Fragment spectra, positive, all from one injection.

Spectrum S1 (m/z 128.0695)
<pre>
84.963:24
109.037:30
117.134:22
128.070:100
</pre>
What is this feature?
Best ion formula, uncertain: C6H10NO2+. This scan alone may not settle the call. Elutes at 45 s.

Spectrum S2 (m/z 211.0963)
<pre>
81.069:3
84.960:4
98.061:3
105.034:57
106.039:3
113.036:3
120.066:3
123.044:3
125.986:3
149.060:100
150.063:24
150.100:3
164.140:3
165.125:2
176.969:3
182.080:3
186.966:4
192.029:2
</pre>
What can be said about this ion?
Best ion formula, uncertain: C11H15O4+. This ion alone may not settle the call. Elutes at 187 s.

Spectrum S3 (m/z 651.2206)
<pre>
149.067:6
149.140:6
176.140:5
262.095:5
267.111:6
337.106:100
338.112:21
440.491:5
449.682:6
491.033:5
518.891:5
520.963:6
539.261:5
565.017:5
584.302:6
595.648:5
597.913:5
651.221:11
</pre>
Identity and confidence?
The ion is C36H36NaO10+. This scan alone may not settle the call. Elutes at 222 s.

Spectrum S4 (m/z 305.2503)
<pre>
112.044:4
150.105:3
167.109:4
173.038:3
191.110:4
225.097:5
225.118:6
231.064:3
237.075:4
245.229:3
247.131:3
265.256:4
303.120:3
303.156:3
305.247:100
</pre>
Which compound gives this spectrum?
Best ion formula, uncertain: C20H33O2+. This scan alone may not settle the call. Elutes at 454 s.

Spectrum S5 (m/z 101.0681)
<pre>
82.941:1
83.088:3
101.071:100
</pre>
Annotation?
Best ion formula, uncertain: C4H9N2O+. Elutes at 595 s.

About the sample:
Organism: Homo sapiens
MS platform: impact
Run details: clinical group: healthy; extract: ethanol-water (9:1); time: day 2; method: C18 reverse phase, ESI positive, Maxis Impact HD; material: feces
Title: Malawi Legume Study
Repository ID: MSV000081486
